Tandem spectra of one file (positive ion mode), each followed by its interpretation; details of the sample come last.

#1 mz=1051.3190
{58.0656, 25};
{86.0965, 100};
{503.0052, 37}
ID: Fragments with one fitting formula: 86.0965 C5H12N+, 58.0656 C3H8N+. Possible markers: 86.0965 (leucine or isoleucine immonium). Retention 337 s.

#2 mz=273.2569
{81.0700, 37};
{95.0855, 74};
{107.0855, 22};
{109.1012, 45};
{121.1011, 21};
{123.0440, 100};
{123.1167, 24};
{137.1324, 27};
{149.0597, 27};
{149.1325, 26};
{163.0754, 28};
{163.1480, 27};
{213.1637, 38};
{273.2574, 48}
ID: Ion formula probably C20H33+. A better scan would help confirm this. Estimated probability 0.75. Retention 338 s.
Fragment ions: 81.0700 C6H9+; 95.0855 C7H11+; 107.0855 C8H11+; 109.1012 C8H13+; 121.1011 C9H13+; 123.1167 C9H15+; 137.1324 C10H17+; 149.1325 C11H17+; 163.1480 C12H19+; 273.2574 C20H33+ precursor

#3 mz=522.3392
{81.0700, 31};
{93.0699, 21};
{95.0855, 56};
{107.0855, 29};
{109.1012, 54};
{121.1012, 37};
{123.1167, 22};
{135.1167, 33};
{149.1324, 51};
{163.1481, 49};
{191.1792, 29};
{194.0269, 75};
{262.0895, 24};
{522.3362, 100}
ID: Tentative formulas, best first: C27H49NNaO7+ (score 0.12, explains 93%). Fragments with one fitting formula: 163.1481 C12H19+, 149.1324 C11H17+, 135.1167 C10H15+, 123.1167 C9H15+, 121.1012 C9H13+, 109.1012 C8H13+, 107.0855 C8H11+, 95.0855 C7H11+, 93.0699 C7H9+, 81.0700 C6H9+. Retention 339 s.

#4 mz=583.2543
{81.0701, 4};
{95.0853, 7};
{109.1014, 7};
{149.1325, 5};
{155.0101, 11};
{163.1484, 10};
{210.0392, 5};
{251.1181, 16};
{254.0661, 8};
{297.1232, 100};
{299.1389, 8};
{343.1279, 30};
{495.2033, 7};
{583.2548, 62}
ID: Likely formula C33H34N4O6 ([M+H]+, ion C33H35N4O6+). Estimated probability 0.77. Retention 339 s.
Fragment ions: 81.0701 C6H9+; 95.0853 C7H11+; 109.1014 C8H13+; 149.1325 C11H17+; 163.1484 C12H19+; 210.0392 C9H8NO5+; 251.1181 C16H15N2O+; 254.0661 C11H12NO6+; 297.1232 C17H17N2O3+; 299.1389 C17H19N2O3+; 343.1279 C18H19N2O5+; 495.2033 C29H27N4O4+ (C4H8O2 lost); 583.2548 C33H35N4O6+ precursor

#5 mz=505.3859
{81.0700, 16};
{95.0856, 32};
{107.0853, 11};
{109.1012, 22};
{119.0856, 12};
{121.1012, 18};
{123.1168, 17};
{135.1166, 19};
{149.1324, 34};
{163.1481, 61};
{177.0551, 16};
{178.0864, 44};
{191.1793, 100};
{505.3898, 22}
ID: Tentative formulas, best first: C26H53N2O7+ (score 0.19, explains 100%). Fragments with one fitting formula: 163.1481 C12H19+, 149.1324 C11H17+, 135.1166 C10H15+, 123.1168 C9H15+, 121.1012 C9H13+, 119.0856 C9H11+, 109.1012 C8H13+, 107.0853 C8H11+, 95.0856 C7H11+, 81.0700 C6H9+. Retention 340 s.

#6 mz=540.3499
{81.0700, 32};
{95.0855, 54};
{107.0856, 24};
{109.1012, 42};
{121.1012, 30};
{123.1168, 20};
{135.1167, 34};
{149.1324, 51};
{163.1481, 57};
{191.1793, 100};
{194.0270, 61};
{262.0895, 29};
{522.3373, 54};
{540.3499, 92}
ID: Tentative formulas, best first: C27H51NNaO8+ (score 0.82, explains 90%). If right, neutral C27H51NO8, [M+Na]+. Under C27H51NNaO8+: fragment formulas: 262.0895 C8H17NNaO7+, 194.0270 C3H9NNaO7+, 191.1793 C14H23+, 163.1481 C12H19+, 149.1324 C11H17+, 135.1167 C10H15+, 123.1168 C9H15+, 121.1012 C9H13+, 109.1012 C8H13+, 107.0856 C8H11+, 95.0855 C7H11+, 81.0700 C6H9+. Retention 340 s.

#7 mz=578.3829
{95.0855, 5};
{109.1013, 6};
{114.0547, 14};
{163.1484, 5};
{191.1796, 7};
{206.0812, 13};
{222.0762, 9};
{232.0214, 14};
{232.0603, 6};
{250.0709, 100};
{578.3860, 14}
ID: Tentative formulas, best first: C29H57NO8P+ (score 0.14, explains 86%). Fragments with one fitting formula: 114.0547 C5H8NO2+, 109.1013 C8H13+. Retention 341 s.

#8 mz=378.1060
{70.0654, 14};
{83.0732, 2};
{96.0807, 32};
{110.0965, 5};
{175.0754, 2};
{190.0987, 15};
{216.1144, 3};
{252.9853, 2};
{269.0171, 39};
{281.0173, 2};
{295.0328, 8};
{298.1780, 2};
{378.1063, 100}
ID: Tentative formulas, best first: C19H25BrNO2+ (score 0.57, explains 97%); C13H21N3O8P+ (score 0.23, explains 92%). If right, neutral C19H24BrNO2, [M+H]+. Under C19H25BrNO2+: peaks explained: 295.0328 C14H16BrO2+, 281.0173 C13H14BrO2+, 269.0171 C12H14BrO2+, 252.9853 C11H10BrO2+, 175.0754 C11H11O2+, 110.0965 C7H12N+, 96.0807 C6H10N+, 70.0654 C4H8N+. Retention 341 s.

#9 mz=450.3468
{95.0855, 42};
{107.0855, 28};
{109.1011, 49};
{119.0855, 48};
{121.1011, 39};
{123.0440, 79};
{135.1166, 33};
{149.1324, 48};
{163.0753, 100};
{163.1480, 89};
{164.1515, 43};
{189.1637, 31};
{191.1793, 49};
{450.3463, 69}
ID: Fragments with one fitting formula: 163.1480 C12H19+, 149.1324 C11H17+, 135.1166 C10H15+, 123.0440 C7H7O2+, 121.1011 C9H13+, 119.0855 C9H11+, 109.1011 C8H13+, 107.0855 C8H11+, 95.0855 C7H11+. Retention 342 s.

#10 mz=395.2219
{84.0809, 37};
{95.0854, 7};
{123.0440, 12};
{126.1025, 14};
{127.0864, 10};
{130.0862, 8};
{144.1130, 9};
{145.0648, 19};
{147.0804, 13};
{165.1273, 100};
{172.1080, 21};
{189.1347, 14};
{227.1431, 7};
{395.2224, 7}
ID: Tentative formulas, best first: C18H31N6O2S+ (score 0.82, explains 100%). If right, neutral C18H30N6O2S, [M+H]+. Under C18H31N6O2S+: assigned ions: 189.1347 C7H17N4O2+, 172.1080 C7H14N3O2+, 165.1273 C11H17O+, 147.0804 C10H11O+, 145.0648 C10H9O+, 144.1130 C6H14N3O+, 130.0862 C6H12NO2+, 127.0864 C6H11N2O+, 126.1025 C6H12N3+, 123.0440 C7H7O2+, 95.0854 C7H11+, 84.0809 C5H10N+. Retention 343 s.

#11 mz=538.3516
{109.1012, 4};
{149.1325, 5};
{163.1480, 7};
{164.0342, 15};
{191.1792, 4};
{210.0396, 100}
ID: Tentative formulas, best first: C33H48NO5+ (score 0.59, explains 94%). Under C33H48NO5+: main product ions: 210.0396 C9H8NO5+, 191.1792 C14H23+, 164.0342 C8H6NO3+, 163.1480 C12H19+, 149.1325 C11H17+, 109.1012 C8H13+. Retention 343 s.

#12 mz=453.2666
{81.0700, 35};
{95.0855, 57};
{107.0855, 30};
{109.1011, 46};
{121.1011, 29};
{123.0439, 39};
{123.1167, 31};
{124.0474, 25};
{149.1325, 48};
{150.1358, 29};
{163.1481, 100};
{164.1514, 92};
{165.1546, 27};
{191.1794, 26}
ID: Fragments with one fitting formula: 163.1481 C12H19+, 149.1325 C11H17+, 123.1167 C9H15+, 123.0439 C7H7O2+, 121.1011 C9H13+, 109.1011 C8H13+, 107.0855 C8H11+, 95.0855 C7H11+, 81.0700 C6H9+. Retention 343 s.

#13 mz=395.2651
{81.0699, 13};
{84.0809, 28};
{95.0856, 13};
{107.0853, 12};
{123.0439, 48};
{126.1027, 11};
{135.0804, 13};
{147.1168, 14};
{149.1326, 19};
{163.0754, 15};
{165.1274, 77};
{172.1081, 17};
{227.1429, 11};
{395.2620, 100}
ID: Fragments with one fitting formula: 172.1081 C7H14N3O2+, 165.1274 C11H17O+, 149.1326 C11H17+, 147.1168 C11H15+, 135.0804 C9H11O+, 126.1027 C6H12N3+, 123.0439 C7H7O2+, 107.0853 C8H11+, 95.0856 C7H11+, 84.0809 C5H10N+, 81.0699 C6H9+. Possible markers: 84.0809 (lysine or pipecolate immonium). Retention 344 s.

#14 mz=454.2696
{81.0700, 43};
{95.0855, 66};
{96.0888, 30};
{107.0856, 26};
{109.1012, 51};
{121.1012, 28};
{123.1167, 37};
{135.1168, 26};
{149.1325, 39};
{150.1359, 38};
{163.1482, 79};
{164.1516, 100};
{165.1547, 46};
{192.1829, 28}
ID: Fragments with one fitting formula: 163.1482 C12H19+, 149.1325 C11H17+, 135.1168 C10H15+, 123.1167 C9H15+, 121.1012 C9H13+, 109.1012 C8H13+, 107.0856 C8H11+, 95.0855 C7H11+, 81.0700 C6H9+. Retention 346 s.

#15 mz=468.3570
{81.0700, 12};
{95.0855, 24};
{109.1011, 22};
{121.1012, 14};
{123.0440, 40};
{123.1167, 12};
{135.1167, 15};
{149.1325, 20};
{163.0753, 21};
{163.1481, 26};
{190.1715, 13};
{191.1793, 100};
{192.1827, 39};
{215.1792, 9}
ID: Fragments with one fitting formula: 163.1481 C12H19+, 149.1325 C11H17+, 135.1167 C10H15+, 123.1167 C9H15+, 123.0440 C7H7O2+, 121.1012 C9H13+, 109.1011 C8H13+, 95.0855 C7H11+, 81.0700 C6H9+. Retention 348 s.

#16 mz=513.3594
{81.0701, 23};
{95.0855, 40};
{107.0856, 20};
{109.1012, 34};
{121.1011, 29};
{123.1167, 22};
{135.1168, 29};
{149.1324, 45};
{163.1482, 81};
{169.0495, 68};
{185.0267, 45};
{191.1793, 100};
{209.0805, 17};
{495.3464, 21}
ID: Fragments with one fitting formula: 169.0495 C8H9O4+, 163.1482 C12H19+, 149.1324 C11H17+, 135.1168 C10H15+, 123.1167 C9H15+, 121.1011 C9H13+, 109.1012 C8H13+, 107.0856 C8H11+, 95.0855 C7H11+, 81.0701 C6H9+. Retention 351 s.

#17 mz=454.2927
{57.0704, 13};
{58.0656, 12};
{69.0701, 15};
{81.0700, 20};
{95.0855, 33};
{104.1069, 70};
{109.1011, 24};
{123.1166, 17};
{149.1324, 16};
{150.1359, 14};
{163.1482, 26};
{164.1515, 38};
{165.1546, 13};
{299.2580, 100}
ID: Fragments with one fitting formula: 163.1482 C12H19+, 149.1324 C11H17+, 123.1166 C9H15+, 109.1011 C8H13+, 104.1069 C5H14NO+, 95.0855 C7H11+, 81.0700 C6H9+, 69.0701 C5H9+, 58.0656 C3H8N+, 57.0704 C4H9+. Possible markers: 104.1069 (choline). Retention 351 s.

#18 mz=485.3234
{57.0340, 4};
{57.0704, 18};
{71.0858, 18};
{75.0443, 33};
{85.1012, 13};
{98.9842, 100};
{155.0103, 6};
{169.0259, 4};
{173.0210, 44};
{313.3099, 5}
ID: A weak lead: LPG O-17:0, C23H49O8P, [M+H]+. Estimated probability 0.62. Retention 353 s.
Fragment ions: 57.0340 C3H5O+; 57.0704 C4H9+; 71.0858 C5H11+; 75.0443 C3H7O2+; 85.1012 C6H13+; 98.9842 H4O4P+; 155.0103 C3H8O5P+; 169.0259 C4H10O5P+; 173.0210 C3H10O6P+; 313.3099 C20H41O2+

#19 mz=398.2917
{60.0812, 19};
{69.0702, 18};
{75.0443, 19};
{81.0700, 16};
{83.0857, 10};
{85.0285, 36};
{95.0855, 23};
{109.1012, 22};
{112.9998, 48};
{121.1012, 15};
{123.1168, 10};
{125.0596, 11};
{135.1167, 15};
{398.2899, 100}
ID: Fragments with one fitting formula: 135.1167 C10H15+, 125.0596 C7H9O2+, 123.1168 C9H15+, 121.1012 C9H13+, 109.1012 C8H13+, 95.0855 C7H11+, 85.0285 C4H5O2+, 83.0857 C6H11+, 81.0700 C6H9+, 75.0443 C3H7O2+, 69.0702 C5H9+, 60.0812 C3H10N+. Possible markers: 85.0285 (the acylcarnitine marker). Retention 355 s.

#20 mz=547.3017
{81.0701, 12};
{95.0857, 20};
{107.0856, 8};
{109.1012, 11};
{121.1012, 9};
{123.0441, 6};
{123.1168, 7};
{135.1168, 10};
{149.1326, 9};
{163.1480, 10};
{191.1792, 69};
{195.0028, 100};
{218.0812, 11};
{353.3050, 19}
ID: Tentative formulas, best first: C25H49NaO9P+ (score 0.17, explains 95%). Fragments with one fitting formula: 163.1480 C12H19+, 149.1326 C11H17+, 135.1168 C10H15+, 123.1168 C9H15+, 123.0441 C7H7O2+, 121.1012 C9H13+, 109.1012 C8H13+, 107.0856 C8H11+, 95.0857 C7H11+, 81.0701 C6H9+. Retention 355 s.

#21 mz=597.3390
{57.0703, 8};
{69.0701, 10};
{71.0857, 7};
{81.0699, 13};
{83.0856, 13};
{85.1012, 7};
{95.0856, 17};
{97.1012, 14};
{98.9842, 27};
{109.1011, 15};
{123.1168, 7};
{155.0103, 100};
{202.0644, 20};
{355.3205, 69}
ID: A weak lead: LPI 19:0, C28H55O12P, [M+H-H2O]+. Estimated probability 0.68. Retention 355 s.
Fragment ions: 57.0703 C4H9+; 69.0701 C5H9+; 71.0857 C5H11+; 81.0699 C6H9+; 83.0856 C6H11+; 85.1012 C6H13+; 95.0856 C7H11+; 97.1012 C7H13+; 98.9842 H4O4P+; 109.1011 C8H13+; 123.1168 C9H15+; 155.0103 C3H8O5P+; 355.3205 C22H43O3+

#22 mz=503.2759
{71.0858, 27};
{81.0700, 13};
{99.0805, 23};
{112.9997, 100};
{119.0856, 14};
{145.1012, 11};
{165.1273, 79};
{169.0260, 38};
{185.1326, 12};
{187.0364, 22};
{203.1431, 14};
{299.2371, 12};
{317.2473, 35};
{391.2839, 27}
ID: Tentative formulas, best first: C25H44O8P+ (score 0.62, explains 100%); C30H40NaO5+ (score 0.09, explains 100%). If right, neutral C25H43O8P, [M+H]+. Under C25H44O8P+: assigned ions: 391.2839 C24H39O4+, 317.2473 C21H33O2+, 299.2371 C21H31O+, 203.1431 C14H19O+, 187.0364 C4H12O6P+, 185.1326 C14H17+, 169.0260 C4H10O5P+, 165.1273 C11H17O+, 145.1012 C11H13+, 119.0856 C9H11+, 112.9997 CH6O4P+, 99.0805 C6H11O+, 81.0700 C6H9+, 71.0858 C5H11+. Retention 357 s.

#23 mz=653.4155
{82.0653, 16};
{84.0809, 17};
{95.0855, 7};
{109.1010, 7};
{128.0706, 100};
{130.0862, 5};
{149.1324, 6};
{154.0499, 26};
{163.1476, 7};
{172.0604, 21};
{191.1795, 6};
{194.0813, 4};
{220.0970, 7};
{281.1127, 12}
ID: Tentative formulas, best first: C38H57N2O7+ (score 0.36, explains 100%). Fragments with one fitting formula: 172.0604 C7H10NO4+, 163.1476 C12H19+, 154.0499 C7H8NO3+, 149.1324 C11H17+, 130.0862 C6H12NO2+, 128.0706 C6H10NO2+, 109.1010 C8H13+, 95.0855 C7H11+, 84.0809 C5H10N+, 82.0653 C5H8N+. Possible markers: 84.0809 (lysine or pipecolate immonium). Retention 357 s.

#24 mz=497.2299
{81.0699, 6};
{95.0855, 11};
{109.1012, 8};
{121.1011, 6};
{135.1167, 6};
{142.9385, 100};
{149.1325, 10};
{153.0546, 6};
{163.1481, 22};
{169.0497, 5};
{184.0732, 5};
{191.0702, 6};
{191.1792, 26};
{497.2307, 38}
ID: Fragments with one fitting formula: 169.0497 C8H9O4+, 163.1481 C12H19+, 153.0546 C8H9O3+, 149.1325 C11H17+, 135.1167 C10H15+, 121.1011 C9H13+, 109.1012 C8H13+, 95.0855 C7H11+, 81.0699 C6H9+. Retention 358 s.

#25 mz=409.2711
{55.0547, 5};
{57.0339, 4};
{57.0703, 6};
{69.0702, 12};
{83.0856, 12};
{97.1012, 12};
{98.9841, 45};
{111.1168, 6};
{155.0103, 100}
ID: Likely formula C20H41O6P ([M+H]+, ion C20H42O6P+). Estimated probability 0.86. Retention 358 s.
Fragment ions: 55.0547 C4H7+; 57.0339 C3H5O+; 57.0703 C4H9+; 69.0702 C5H9+; 83.0856 C6H11+; 97.1012 C7H13+; 98.9841 H4O4P+; 111.1168 C8H15+; 155.0103 C3H8O5P+

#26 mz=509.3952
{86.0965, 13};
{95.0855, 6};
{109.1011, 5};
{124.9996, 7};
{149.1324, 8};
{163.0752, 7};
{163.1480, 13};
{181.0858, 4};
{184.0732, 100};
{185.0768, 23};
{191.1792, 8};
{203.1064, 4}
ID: Fragments with one fitting formula: 163.1480 C12H19+, 149.1324 C11H17+, 109.1011 C8H13+, 95.0855 C7H11+, 86.0965 C5H12N+. Retention 358 s.

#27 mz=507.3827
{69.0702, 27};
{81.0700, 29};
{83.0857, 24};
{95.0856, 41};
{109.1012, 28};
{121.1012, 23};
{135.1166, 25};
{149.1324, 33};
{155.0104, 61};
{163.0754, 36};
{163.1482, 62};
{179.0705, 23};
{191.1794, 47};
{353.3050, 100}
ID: Ion formula probably C34H51O3+. Estimated probability 0.55. Retention 359 s.
Fragment ions: 69.0702 C5H9+; 81.0700 C6H9+; 83.0857 C6H11+; 95.0856 C7H11+; 109.1012 C8H13+; 121.1012 C9H13+; 135.1166 C10H15+; 149.1324 C11H17+; 163.0754 C10H11O2+; 163.1482 C12H19+; 179.0705 C10H11O3+; 191.1794 C14H23+; 353.3050 C22H41O3+

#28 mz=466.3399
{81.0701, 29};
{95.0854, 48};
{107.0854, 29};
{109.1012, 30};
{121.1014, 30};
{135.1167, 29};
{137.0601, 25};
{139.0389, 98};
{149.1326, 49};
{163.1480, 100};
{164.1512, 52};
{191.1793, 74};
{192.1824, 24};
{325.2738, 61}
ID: Ion formula probably C31H45O3+. Class: Prenol lipids. What was isolated is the M+1 isotope of that ion. Estimated probability 0.85. Retention 359 s.

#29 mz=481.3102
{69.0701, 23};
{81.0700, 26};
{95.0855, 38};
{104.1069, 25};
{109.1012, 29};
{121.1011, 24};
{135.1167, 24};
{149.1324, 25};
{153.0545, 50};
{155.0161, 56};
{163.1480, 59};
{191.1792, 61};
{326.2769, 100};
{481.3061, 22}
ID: Ion formula probably C23H47NO7P+. What was isolated is the M+1 isotope of that ion. Estimated probability 0.79. Retention 359 s.

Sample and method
Source given for the study: environmental samples
MS platform: Q Exactive
This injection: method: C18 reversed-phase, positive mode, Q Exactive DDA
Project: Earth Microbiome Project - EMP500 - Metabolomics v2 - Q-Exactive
